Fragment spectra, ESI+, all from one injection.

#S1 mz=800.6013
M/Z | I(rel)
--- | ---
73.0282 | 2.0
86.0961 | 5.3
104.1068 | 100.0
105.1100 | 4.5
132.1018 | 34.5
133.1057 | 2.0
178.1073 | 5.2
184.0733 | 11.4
Ion formula probably C48H82NO8+. tR 21.0 min.
Assigned peaks: m/z 184.0733 C9H12O4+• | m/z 178.1073 C7H16NO4+ | m/z 132.1018 C6H14NO2+ | m/z 104.1068 C5H14NO+ | m/z 86.0961 C5H12N+

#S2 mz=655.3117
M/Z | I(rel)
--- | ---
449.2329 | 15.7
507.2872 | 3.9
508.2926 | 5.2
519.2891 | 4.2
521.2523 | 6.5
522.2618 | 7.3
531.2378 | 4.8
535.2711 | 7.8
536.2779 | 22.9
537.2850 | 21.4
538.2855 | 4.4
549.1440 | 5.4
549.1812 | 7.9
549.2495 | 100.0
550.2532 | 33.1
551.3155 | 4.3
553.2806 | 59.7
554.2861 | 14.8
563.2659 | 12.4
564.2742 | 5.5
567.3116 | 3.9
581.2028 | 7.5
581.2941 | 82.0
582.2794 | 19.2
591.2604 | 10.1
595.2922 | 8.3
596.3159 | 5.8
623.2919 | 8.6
Ion formula probably C37H43N4O7+. This scan alone may not settle the call. Confidence 0.79. tR 21.2 min.
Assigned peaks: m/z 595.2922 C35H39N4O5+ loss of C2H4O2 | m/z 591.2604 C35H35N4O5+ loss of C2H8O2 | m/z 564.2742 C36H38NO5+ loss of CH5N3O2 | m/z 563.2659 C34H35N4O4+ loss of C3H8O3 | m/z 553.2806 C33H37N4O4+ | m/z 549.2495 C33H33N4O4+ | m/z 535.2711 C33H35N4O3+ | m/z 531.2378 C32H35O7+ | m/z 521.2523 C31H37O7+

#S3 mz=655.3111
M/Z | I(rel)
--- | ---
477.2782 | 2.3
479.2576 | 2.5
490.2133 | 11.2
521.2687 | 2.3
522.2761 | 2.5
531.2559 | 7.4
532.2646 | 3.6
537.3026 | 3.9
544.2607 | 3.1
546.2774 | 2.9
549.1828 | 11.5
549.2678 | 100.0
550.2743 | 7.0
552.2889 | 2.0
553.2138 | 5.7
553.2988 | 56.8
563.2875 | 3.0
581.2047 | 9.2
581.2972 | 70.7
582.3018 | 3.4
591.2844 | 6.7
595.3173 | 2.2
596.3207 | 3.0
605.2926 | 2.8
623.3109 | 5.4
Ion formula probably C37H43N4O7+. This scan alone may not settle the call. tR 21.0 min.

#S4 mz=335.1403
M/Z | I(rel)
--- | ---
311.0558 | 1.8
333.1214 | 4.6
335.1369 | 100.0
Composition C18H24O4P+; not identified further. This scan alone may not settle the call. tR 20.8 min.

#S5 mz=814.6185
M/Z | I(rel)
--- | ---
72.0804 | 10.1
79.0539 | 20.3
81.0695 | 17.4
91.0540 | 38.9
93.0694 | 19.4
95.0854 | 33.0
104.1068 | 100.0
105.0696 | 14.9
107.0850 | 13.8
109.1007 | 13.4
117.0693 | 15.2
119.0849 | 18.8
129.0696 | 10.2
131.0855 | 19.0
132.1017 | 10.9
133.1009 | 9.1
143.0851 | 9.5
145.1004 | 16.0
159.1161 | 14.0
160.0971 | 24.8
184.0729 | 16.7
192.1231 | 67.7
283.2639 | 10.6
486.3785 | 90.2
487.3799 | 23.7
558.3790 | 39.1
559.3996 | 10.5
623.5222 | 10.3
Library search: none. Formula: undetermined. Low-mass fragments fit 160.0971 C7H14NO3+, 159.1161 C12H15+, 143.0851 C11H11+, 133.1009 C10H13+, 132.1017 C6H14NO2+, 131.0855 C10H11+, 129.0696 C10H9+, 119.0849 C9H11+, 117.0693 C9H9+, 109.1007 C8H13+, 107.0850 C8H11+, 105.0696 C8H9+, 104.1068 C5H14NO+, 95.0854 C7H11+, 93.0694 C7H9+, 91.0540 C7H7+, 81.0695 C6H9+, 79.0539 C6H7+, 72.0804 C4H10N+. tR 20.9 min.

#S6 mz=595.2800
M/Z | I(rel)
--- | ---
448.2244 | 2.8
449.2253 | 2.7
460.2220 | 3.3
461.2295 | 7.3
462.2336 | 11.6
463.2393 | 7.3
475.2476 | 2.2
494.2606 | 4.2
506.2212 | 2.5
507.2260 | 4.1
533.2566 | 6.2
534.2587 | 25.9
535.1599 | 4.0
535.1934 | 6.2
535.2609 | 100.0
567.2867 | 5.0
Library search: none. Formula: undetermined. tR 21.1 min.

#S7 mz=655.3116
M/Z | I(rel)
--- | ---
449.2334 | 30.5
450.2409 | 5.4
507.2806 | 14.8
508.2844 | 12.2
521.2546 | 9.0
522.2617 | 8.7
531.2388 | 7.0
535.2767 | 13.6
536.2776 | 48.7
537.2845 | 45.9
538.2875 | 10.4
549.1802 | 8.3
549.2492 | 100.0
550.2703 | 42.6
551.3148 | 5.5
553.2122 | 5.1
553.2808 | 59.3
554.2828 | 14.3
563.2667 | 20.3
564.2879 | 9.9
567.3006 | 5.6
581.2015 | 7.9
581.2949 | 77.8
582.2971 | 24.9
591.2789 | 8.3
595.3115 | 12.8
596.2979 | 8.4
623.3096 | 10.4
Likely formula C37H42N4O7 ([M+H]+, ion C37H43N4O7+). Class: Tetrapyrroles and derivatives. This scan alone may not settle the call. Confidence 0.89. tR 21.2 min.
Assigned peaks: m/z 591.2789 C32H39N4O7+ loss of C5H4 | m/z 553.2808 C33H37N4O4+ | m/z 550.2703 C34H36N3O4+ | m/z 549.2492 C33H33N4O4+ | m/z 531.2388 C32H35O7+ | m/z 508.2844 C34H38NO3+
Structure candidates for C37H42N4O7 [M+H]+, most likely first: 0.05 C=Cc1c2[nH]c(c1C)C=C1NC(=C(C(=O)C(=O)OC)c3[nH]c(c(C)c3C(=O)OC)C=c3[nH]c(c(C)c3CC)=C2)C(CCC(=O)OC)C1C | 0.05 C=Cc1c(C)c2cc3[nH]c(cc4nc(c(CC(=O)OC)c5nc(cc1[nH]2)C(C)=C5C(=O)OC)C(CCC(=O)OC)C4C)c(C)c3CCO | 0.90 something else

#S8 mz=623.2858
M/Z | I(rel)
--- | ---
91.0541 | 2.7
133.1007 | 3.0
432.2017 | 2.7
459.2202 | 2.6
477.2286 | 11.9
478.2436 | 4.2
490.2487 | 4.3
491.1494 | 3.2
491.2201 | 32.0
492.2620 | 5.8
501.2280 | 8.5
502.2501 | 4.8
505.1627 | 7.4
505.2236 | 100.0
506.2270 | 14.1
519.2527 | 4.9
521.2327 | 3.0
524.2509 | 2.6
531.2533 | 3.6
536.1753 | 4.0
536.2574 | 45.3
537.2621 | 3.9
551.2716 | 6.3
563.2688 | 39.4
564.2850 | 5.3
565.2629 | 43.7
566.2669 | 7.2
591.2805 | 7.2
Ion formula probably C36H39N4O6+. This scan alone may not settle the call. Confidence 0.76. tR 20.7 min.
Assigned peaks: m/z 564.2850 C35H38N3O4+ loss of CHNO2 | m/z 505.2236 C31H29N4O3+ | m/z 490.2487 C32H32N3O2+ | m/z 477.2286 C30H29N4O2+
Structure candidates for C36H38N4O6 [M+H]+, most likely first: 0.10 C=Cc1c2[nH]c(c1C)C=C1NC(=C3c4[nH]c(c(C)c4C(=O)C3C(=O)OC)C=c3[nH]c(c(C=O)c3CC)=C2)C(CCC(=O)OC)C1C | 0.04 CC1=C(CCC(=O)O)c2cc3nc(cc4[nH]c(cc5[nH]c(cc1n2)c(C)c5C(C)C=O)c(C)c4C(C)C=O)C(C)=C3CCC(=O)O | 0.86 something else

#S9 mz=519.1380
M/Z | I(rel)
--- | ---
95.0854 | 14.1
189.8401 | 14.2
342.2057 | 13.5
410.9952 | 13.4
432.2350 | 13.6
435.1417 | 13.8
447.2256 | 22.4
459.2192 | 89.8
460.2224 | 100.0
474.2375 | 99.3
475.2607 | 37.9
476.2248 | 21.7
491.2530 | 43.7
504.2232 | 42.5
Likely siloxane background ion. This scan alone may not settle the call. Confidence 0.93. tR 21.1 min.

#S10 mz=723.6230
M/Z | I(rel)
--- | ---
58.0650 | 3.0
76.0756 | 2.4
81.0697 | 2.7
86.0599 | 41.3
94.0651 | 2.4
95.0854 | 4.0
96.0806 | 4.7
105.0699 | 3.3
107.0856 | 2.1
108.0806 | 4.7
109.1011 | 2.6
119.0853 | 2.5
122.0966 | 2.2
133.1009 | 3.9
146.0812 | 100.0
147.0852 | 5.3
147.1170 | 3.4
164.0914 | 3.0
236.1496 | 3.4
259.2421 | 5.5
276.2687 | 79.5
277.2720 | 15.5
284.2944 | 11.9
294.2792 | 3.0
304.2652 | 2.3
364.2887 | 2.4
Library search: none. Tentative formulas, best first: C43H83N2O6+, score 0.35. Low-mass fragments fit 146.0812 C6H12NO3+, 86.0599 C4H8NO+. tR 21.0 min.

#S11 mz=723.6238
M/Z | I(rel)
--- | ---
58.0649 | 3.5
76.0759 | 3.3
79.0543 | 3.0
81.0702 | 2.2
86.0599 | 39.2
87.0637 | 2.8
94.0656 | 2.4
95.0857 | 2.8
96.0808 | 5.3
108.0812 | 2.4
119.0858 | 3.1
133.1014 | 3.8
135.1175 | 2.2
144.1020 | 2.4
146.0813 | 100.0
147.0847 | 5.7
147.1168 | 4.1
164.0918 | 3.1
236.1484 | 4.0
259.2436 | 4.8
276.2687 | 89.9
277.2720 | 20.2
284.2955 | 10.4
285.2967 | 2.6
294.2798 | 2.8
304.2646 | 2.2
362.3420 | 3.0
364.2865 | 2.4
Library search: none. Tentative formulas, best first: C43H83N2O6+, score 0.47. Low-mass fragments fit 146.0813 C6H12NO3+, 96.0808 C6H10N+, 86.0599 C4H8NO+. tR 21.1 min.

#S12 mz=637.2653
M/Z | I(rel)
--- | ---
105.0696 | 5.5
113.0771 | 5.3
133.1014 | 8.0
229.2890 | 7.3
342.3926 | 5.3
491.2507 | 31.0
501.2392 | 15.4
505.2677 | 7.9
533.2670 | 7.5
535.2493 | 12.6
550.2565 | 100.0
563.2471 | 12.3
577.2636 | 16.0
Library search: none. Tentative formulas, best first: C36H37N4O7+, score 0.08. Low-mass fragments fit 133.1014 C10H13+, 105.0696 C8H9+. tR 21.2 min.

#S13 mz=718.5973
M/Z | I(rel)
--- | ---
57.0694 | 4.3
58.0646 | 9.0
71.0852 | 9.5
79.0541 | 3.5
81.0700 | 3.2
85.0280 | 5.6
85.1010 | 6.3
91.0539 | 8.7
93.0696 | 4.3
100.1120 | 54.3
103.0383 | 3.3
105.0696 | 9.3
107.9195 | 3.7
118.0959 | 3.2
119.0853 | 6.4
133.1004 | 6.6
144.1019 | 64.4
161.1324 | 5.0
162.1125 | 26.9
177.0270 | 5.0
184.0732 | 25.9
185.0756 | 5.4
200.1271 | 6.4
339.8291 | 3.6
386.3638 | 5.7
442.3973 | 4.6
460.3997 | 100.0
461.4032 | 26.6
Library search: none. Formula: undetermined. Low-mass fragments fit 162.1125 C7H16NO3+, 161.1324 C12H17+, 144.1019 C7H14NO2+, 119.0853 C9H11+, 105.0696 C8H9+, 100.1120 C6H14N+, 91.0539 C7H7+, 85.1010 C6H13+, 85.0280 C4H5O2+, 71.0852 C5H11+, 58.0646 C3H8N+. tR 20.9 min.

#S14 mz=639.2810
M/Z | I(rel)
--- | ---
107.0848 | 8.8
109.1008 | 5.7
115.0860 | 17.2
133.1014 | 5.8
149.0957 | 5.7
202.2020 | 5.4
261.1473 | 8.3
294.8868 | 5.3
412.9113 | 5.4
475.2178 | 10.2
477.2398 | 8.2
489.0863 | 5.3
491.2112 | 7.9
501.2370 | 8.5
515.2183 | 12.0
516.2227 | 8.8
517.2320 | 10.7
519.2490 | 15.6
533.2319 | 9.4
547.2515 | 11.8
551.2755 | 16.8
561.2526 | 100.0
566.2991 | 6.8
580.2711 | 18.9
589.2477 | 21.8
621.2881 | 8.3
Ion formula probably C36H39N4O7+. tR 20.7 min.

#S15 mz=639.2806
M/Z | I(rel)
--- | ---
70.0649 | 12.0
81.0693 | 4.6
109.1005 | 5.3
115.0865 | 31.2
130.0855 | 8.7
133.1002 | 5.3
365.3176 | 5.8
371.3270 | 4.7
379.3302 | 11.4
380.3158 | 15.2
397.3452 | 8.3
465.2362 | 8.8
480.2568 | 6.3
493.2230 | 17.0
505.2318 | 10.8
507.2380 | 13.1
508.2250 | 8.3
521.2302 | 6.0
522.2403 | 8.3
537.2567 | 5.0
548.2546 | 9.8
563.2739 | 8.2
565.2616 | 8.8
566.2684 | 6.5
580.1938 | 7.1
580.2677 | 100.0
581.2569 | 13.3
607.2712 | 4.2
Ion formula probably C36H39N4O7+. This scan alone may not settle the call. tR 20.8 min.

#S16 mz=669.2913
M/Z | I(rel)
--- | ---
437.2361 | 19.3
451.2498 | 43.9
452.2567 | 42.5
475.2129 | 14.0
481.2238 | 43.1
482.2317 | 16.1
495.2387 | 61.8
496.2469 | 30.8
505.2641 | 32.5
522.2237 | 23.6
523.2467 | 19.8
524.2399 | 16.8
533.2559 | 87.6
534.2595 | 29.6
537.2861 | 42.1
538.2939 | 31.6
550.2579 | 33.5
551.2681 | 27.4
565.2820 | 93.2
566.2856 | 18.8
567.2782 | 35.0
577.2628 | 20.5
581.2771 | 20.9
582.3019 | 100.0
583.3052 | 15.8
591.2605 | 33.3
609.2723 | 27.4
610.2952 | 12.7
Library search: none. Tentative formulas, best first: C31H50NaO12S+, score 0.13. tR 21.2 min.

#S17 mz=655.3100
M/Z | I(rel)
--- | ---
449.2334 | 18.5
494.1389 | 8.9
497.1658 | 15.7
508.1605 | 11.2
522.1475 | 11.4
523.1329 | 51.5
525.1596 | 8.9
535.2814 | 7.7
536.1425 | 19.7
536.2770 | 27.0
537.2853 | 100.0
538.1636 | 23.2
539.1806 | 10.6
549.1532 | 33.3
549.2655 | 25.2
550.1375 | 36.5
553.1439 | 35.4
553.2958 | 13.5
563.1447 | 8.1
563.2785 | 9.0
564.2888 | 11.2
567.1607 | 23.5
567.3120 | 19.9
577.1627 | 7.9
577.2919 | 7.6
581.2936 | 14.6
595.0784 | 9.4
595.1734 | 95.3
Ion formula probably C37H43N4O7+. This scan alone may not settle the call. Some main peaks are unassigned, so the spectrum may be mixed. tR 21.0 min.

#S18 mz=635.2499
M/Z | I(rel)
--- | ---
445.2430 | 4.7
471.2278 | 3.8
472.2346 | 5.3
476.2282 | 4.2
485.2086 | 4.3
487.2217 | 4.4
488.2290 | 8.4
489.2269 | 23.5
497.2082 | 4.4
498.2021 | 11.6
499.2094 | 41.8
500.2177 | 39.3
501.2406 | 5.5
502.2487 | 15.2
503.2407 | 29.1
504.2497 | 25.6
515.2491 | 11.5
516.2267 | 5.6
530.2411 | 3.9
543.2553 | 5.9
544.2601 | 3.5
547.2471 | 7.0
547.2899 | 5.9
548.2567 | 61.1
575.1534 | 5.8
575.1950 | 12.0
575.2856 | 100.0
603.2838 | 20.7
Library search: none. Tentative formulas, best first: C31H38F3N4O5S+, score 0.10. tR 21.3 min.

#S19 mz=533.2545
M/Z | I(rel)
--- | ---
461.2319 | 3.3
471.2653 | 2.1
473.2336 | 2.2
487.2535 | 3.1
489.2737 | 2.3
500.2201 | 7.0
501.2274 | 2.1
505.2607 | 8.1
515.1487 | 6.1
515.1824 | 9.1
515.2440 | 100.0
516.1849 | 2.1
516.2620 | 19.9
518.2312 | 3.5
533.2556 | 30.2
Likely formula C33H32N4O3 ([M+H]+, ion C33H33N4O3+). Class: Tetrapyrroles and derivatives. Confidence 0.76. tR 21.2 min.
Assigned peaks: m/z 533.2556 C33H33N4O3+ precursor | m/z 515.2440 C33H31N4O2+ loss of H2O | m/z 505.2607 C32H33N4O2+ loss of CO

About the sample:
Source given for the study: environmental samples
Mass spectrometer: Q Exactive
Preparation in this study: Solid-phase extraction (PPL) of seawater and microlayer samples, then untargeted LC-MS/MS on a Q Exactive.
Material: total organic matter
Extract: solid-phase extraction (PPL)
Setting: seaspray mesocosm
Study: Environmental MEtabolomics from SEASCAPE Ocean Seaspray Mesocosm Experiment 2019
